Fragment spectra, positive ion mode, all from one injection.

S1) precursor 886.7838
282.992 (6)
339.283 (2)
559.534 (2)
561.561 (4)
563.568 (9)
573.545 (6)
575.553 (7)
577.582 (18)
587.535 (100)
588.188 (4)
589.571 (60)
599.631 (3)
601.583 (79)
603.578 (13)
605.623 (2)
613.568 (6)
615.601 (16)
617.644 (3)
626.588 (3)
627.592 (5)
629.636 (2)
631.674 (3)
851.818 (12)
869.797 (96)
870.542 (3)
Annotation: Tentative composition C56H104NO6+. Retention time: 4017 s.

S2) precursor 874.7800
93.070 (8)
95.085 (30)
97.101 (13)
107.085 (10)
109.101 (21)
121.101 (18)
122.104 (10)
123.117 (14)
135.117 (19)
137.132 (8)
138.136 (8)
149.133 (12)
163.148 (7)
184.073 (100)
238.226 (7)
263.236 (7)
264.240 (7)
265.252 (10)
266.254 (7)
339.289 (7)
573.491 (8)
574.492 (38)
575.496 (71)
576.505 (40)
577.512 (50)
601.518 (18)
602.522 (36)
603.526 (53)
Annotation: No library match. No formula scored well. Fragments with one fitting formula: 163.148 C12H19+, 149.133 C11H17+, 137.132 C10H17+, 135.117 C10H15+, 123.117 C9H15+, 121.101 C9H13+, 109.101 C8H13+, 107.085 C8H11+, 97.101 C7H13+, 95.085 C7H11+, 93.070 C7H9+. Retention time: 3971 s.

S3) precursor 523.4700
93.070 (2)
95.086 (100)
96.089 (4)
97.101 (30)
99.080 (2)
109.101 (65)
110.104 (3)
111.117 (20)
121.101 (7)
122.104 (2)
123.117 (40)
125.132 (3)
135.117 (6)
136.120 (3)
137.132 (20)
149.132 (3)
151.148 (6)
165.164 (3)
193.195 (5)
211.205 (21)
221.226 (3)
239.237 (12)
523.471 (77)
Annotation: Tentative composition C33H63O4+. Retention time: 3973 s.
Fragment ions: 95.086 = C7H11+; 97.101 = C7H13+; 109.101 = C8H13+; 111.117 = C8H15+; 121.101 = C9H13+; 123.117 = C9H15+; 135.117 = C10H15+; 137.132 = C10H17+; 151.148 = C11H19+; 193.195 = C14H25+; 211.205 = C14H27O+; 239.237 = C16H31O+; 523.471 = C33H63O4+ (precursor)

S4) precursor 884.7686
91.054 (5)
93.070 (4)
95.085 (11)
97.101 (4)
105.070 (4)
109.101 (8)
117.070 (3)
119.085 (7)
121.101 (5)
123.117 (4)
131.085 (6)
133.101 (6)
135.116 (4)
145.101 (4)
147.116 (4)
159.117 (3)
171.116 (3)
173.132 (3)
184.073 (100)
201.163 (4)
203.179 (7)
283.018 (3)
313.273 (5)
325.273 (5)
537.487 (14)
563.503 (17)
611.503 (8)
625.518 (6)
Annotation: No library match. No formula scored well. Fragments with one fitting formula: 133.101 C10H13+, 131.085 C10H11+, 119.085 C9H11+, 109.101 C8H13+, 95.085 C7H11+. Retention time: 4005 s.

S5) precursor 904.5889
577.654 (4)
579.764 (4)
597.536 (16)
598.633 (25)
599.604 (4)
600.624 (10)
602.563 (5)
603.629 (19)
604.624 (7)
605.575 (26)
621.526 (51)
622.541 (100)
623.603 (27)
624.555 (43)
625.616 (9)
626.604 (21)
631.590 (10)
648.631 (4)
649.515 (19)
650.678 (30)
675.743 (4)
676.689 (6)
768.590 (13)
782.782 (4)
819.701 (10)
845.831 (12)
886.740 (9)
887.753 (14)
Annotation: Tentative composition C47H87NO13P+. Retention time: 3997 s.
Fragment ions: 602.563 = C36H77NO3P+; 621.526 = C35H73O8+; 622.541 = C38H72NO5+; 624.555 = C38H74NO5+; 626.604 = C39H80NO4+; 648.631 = C42H82NO3+; 649.515 = C36H74O7P+; 768.590 = C44H83NO7P+

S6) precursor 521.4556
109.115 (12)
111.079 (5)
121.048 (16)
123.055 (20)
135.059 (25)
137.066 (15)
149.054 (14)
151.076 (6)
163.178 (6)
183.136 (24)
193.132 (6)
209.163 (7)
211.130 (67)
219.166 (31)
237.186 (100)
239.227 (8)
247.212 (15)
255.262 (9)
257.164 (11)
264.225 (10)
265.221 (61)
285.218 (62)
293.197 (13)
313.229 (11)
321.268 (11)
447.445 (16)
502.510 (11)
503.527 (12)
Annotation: Ion formula C33H61O4+; adduct and structure open. A better scan would help confirm this. Some main peaks are unassigned, so the spectrum may be mixed. Retention time: 3967 s.

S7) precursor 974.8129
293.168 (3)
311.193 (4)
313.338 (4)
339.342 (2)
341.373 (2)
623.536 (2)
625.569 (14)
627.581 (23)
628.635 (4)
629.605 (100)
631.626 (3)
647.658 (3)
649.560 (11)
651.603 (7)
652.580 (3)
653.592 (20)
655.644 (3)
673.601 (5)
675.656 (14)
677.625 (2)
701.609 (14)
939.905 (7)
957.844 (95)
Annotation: Tentative composition C63H108NO6+. A better scan would help confirm this. Retention time: 4018 s.
Fragment ions: 625.569 = C46H73+; 629.605 = C39H81O5+; 649.560 = C40H75NO5+•; 701.609 = C45H81O5+

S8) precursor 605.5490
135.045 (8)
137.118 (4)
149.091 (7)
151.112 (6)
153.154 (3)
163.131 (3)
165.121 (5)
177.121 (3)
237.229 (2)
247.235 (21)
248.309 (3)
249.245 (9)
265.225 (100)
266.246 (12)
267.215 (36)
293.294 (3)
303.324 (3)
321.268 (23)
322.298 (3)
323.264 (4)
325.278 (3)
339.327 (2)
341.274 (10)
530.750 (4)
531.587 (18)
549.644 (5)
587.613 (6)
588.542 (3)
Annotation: Ion formula C39H73O4+; adduct and structure open. A better scan would help confirm this. Some main peaks are unassigned, so the spectrum may be mixed. Retention time: 4016 s.

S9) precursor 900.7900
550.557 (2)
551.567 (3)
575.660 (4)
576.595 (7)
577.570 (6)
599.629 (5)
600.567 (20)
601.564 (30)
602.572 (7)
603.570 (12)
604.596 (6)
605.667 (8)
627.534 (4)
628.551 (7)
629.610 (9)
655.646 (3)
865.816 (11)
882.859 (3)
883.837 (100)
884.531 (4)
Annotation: Tentative composition C57H104NO6+. What was isolated is the M+2 isotope of that ion. Retention time: 3999 s.

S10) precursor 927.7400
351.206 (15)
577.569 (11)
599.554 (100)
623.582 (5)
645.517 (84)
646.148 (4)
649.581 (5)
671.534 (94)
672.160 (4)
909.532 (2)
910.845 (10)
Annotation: Tentative composition C59H100NaO6+. Retention time: 4003 s.
Fragment ions: 671.534 = C44H72NaO3+

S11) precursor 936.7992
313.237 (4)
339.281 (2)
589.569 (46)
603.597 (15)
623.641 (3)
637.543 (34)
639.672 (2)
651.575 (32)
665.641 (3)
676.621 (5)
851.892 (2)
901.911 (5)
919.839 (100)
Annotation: Tentative composition C60H106NO6+. Class: Glycerolipids. Retention time: 3998 s.
Fragment ions: 313.237 = C18H33O4+; 589.569 = C43H73+; 637.543 = C42H71NO3+•; 676.621 = C43H82NO4+

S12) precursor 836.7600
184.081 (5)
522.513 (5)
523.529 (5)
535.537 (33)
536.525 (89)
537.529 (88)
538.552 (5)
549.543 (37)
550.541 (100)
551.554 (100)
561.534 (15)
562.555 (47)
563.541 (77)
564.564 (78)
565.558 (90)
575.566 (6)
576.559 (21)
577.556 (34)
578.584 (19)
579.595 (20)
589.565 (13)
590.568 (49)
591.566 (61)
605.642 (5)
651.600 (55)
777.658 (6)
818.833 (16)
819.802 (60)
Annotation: Tentative composition C52H100NO6+. What was isolated is the M+2 isotope of that ion. Retention time: 4007 s.

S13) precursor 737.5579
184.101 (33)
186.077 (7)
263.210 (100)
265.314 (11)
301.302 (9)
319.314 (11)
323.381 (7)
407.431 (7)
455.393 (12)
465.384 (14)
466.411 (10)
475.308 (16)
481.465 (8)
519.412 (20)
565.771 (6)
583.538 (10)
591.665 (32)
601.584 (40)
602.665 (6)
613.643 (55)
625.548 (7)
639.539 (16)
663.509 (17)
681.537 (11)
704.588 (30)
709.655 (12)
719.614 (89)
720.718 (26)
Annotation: Tentative composition C42H78N2O6P+. A better scan would help confirm this. Retention time: 3982 s.

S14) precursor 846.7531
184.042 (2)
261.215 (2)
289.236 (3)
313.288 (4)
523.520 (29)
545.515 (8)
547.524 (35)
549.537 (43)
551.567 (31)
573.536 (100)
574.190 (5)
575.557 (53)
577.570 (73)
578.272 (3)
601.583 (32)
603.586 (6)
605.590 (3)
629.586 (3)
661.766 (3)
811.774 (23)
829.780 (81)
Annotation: Tentative composition C53H100NO6+. Retention time: 4010 s.

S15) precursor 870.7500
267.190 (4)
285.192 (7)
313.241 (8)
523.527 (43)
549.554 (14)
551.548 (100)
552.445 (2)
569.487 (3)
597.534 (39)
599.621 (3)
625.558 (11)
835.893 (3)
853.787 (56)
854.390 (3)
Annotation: Ion formula C55H100NO6+; adduct and structure open. A better scan would help confirm this. Retention time: 3985 s.

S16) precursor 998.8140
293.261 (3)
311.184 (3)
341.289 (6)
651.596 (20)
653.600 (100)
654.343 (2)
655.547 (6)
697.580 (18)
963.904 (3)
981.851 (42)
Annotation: Tentative composition C65H108NO6+. Retention time: 4004 s.
Fragment ions: 651.596 = C44H77NO2+•; 653.600 = C48H77+; 655.547 = C46H71O2+; 697.580 = C48H75NO2+•

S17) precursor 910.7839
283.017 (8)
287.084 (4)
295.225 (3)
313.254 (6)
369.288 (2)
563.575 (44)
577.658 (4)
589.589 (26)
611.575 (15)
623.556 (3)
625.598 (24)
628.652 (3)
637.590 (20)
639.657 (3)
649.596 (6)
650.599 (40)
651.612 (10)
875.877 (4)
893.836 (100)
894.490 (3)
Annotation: Tentative composition C58H104NO6+. Retention time: 3993 s.
Fragment ions: 313.254 = C22H33O+; 563.575 = C38H75O2+; 589.589 = C40H77O2+; 611.575 = C42H75O2+; 637.590 = C44H77O2+; 650.599 = C45H78O2+•

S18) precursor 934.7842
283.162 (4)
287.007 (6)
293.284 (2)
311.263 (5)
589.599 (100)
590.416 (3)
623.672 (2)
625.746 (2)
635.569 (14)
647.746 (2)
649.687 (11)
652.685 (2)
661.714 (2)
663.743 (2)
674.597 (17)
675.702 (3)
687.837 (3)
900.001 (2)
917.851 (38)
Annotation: Tentative composition C60H104NO6+. Retention time: 3977 s.

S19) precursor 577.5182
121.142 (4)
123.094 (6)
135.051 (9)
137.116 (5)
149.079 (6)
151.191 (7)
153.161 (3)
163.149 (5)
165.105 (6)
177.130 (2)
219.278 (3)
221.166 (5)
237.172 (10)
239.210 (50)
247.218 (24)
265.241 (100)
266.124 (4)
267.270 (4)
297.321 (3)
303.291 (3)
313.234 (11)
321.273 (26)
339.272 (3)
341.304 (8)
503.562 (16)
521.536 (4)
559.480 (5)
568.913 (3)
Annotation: Ion formula C37H69O4+; adduct and structure open. A better scan would help confirm this. Some main peaks are unassigned, so the spectrum may be mixed. Retention time: 3981 s.

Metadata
Species: Homo sapiens
Instrument: LTQ Orbitrap Velos
Preparation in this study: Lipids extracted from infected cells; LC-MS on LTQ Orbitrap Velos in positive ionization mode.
Dose: MOI 5
Treatment: icSARS-CoV infection
Material: cells
Method: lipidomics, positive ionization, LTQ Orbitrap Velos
Time: 36 h post-infection
Strain: 2B4
Study: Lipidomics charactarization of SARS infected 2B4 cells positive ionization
Tags: proteomics
Accession: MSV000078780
